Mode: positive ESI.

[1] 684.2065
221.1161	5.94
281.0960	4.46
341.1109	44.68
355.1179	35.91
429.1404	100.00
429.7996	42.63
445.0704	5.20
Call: Likely siloxane background ion. A better scan would help confirm this. (p = 0.93). RT = 21.9 min

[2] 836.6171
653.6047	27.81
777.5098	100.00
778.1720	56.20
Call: Best ion formula, uncertain: C46H88NNaO8P+. A better scan would help confirm this. Some main peaks are unassigned, so the spectrum may be mixed. RT = 22.4 min

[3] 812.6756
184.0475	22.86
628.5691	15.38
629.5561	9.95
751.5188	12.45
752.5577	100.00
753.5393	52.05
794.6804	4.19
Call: Best ion formula, uncertain: C47H92N2O6P+. What was isolated is the M+1 isotope of that ion. RT = 22.4 min

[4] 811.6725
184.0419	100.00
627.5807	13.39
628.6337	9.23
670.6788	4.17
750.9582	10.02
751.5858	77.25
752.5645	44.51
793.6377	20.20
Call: Best ion formula, uncertain: C47H92N2O6P+. A better scan would help confirm this. RT = 22.6 min

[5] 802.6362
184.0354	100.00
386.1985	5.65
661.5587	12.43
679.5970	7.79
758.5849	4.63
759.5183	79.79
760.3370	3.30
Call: Best ion formula, uncertain: C45H89NO8P+. RT = 22.7 min

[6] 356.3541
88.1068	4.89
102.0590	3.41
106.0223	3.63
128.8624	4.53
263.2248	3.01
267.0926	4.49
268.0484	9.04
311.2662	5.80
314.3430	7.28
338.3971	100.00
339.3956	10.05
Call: Ion formula C22H46NO2+; adduct and structure open. Some main peaks are unassigned, so the spectrum may be mixed. RT = 21.5 min

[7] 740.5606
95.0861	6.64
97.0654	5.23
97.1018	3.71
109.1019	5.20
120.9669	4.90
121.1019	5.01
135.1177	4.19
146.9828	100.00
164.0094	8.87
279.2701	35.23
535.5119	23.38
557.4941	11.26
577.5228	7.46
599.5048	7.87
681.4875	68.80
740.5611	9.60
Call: C40H80NNaO7P+; most likely C40H80NO7P as [M+Na]+. No structure assigned. (p = 0.88). RT = 21.4 min.
Peak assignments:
m/z 95.0861 C7H11+
m/z 97.0654 C6H9O+
m/z 109.1019 C8H13+
m/z 121.1019 C9H13+
m/z 135.1177 C10H15+
m/z 146.9828 C2H5NaO4P+
m/z 164.0094 C2H8NNaO4P+
m/z 279.2701 C19H35O+
m/z 535.5119 C35H67O3+
m/z 577.5228 C37H69O4+ (loss of C3H11NNaO3P)
m/z 681.4875 C37H71NaO7P+ (loss of C3H9N)
m/z 740.5611 precursor

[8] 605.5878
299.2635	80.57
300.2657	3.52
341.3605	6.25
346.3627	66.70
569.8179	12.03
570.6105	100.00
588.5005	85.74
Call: Likely inorganic or metal-containing ion. A better scan would help confirm this. (p = 0.78). RT = 22.8 min

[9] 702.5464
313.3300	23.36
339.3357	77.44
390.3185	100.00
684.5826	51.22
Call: Best ion formula, uncertain: C39H77NO7P+. A better scan would help confirm this. Some main peaks are unassigned, so the spectrum may be mixed. RT = 21.9 min

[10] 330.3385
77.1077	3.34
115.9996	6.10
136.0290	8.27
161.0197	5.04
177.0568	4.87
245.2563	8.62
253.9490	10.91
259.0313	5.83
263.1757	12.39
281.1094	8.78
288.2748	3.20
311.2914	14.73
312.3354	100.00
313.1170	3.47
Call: Best ion formula, uncertain: C20H44NO2+. Some main peaks are unassigned, so the spectrum may be mixed. RT = 22.7 min

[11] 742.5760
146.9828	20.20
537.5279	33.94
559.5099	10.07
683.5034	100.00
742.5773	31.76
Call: C40H82NNaO7P+; most likely C40H82NO7P as [M+Na]+. No structure assigned. (p = 0.95). RT = 21.6 min.
Peak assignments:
m/z 146.9828 C2H5NaO4P+
m/z 537.5279 C35H69O3+
m/z 683.5034 C37H73NaO7P+ (loss of C3H9N)
m/z 742.5773 precursor

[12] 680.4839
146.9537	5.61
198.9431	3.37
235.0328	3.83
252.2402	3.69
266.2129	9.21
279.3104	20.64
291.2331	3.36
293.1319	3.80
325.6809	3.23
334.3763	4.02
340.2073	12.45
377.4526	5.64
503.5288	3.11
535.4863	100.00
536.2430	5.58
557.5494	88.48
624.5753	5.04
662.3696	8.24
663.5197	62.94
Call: Best ion formula, uncertain: C42H67NO4P+. Another ion of the same compound would help confirm this. Some main peaks are unassigned, so the spectrum may be mixed. RT = 21.5 min

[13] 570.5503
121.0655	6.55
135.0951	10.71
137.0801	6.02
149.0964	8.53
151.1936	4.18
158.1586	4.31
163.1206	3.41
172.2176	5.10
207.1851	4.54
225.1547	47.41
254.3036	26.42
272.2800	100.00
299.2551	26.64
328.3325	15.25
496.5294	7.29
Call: Best ion formula, uncertain: C35H72NO4+. A better scan would help confirm this. Some main peaks are unassigned, so the spectrum may be mixed. RT = 22.9 min

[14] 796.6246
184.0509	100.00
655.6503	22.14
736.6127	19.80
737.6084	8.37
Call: Best ion formula, uncertain: C46H87NO7P+. (p = 0.51). RT = 22.0 min

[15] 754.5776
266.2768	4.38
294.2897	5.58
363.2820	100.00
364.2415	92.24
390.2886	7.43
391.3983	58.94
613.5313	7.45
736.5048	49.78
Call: Ion formula C43H81NO7P+; adduct and structure open. Class: Glycerophospholipids. A better scan would help confirm this. (p = 0.95). RT = 22.6 min

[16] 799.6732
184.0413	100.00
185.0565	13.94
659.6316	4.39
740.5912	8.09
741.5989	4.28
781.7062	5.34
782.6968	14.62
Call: Likely the lipid SM 41:2;O2 (C46H91N2O6P, [M+H]+). A better scan would help confirm this. (p = 0.83). RT = 22.9 min.
Peak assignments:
m/z 184.0413 C11H6NO2+

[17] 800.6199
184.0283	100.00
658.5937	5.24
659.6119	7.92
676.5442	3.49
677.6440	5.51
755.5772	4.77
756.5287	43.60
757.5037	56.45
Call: Best ion formula, uncertain: C45H87NO8P+. A better scan would help confirm this. Some main peaks are unassigned, so the spectrum may be mixed. RT = 21.8 min

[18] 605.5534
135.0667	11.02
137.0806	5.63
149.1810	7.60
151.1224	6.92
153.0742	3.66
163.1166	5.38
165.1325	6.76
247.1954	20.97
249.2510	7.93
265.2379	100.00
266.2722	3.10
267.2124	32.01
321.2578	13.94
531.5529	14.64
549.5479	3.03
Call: Best ion formula, uncertain: C39H73O4+. A better scan would help confirm this. Some main peaks are unassigned, so the spectrum may be mixed. RT = 22.5 min

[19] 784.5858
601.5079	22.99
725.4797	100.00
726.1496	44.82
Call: Best ion formula, uncertain: C42H84NNaO8P+. A better scan would help confirm this. Some main peaks are unassigned, so the spectrum may be mixed. RT = 22.2 min

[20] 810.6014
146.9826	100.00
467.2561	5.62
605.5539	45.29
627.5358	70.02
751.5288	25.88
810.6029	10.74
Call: Best ion formula, uncertain: C44H86NNaO8P+. A better scan would help confirm this. (p = 0.89). RT = 22.3 min.
Peak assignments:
m/z 146.9826 C2H5NaO4P+
m/z 467.2561 C23H41NaO6P+
m/z 751.5288 C41H77NaO8P+ (loss of C3H9N)
m/z 810.6029 precursor

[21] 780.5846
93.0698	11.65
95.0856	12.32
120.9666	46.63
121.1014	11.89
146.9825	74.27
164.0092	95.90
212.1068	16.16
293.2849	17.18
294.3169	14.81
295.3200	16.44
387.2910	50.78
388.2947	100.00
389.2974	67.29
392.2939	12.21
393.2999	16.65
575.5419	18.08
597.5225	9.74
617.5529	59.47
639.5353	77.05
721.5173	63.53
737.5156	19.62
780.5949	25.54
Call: Low-mass fragments fit 121.1014 C9H13+, 95.0856 C7H11+, 93.0698 C7H9+. No confident formula. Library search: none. RT = 22.1 min

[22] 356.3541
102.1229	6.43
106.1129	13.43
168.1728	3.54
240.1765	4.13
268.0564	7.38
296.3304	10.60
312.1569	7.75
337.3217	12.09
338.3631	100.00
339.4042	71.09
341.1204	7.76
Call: Ion formula C22H46NO2+; adduct and structure open. Some main peaks are unassigned, so the spectrum may be mixed. RT = 22.7 min

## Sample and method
Sample origin: Homo sapiens
Instrument: LTQ Orbitrap Velos
Preparation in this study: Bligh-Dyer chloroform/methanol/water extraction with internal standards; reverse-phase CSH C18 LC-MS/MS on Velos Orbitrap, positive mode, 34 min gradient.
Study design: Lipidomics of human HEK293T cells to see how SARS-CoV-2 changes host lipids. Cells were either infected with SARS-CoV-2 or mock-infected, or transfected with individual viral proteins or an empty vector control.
Run details: time: 48 h; treatment: viral protein NSP7 plasmid; strain: HEK293T; material: cells
Title: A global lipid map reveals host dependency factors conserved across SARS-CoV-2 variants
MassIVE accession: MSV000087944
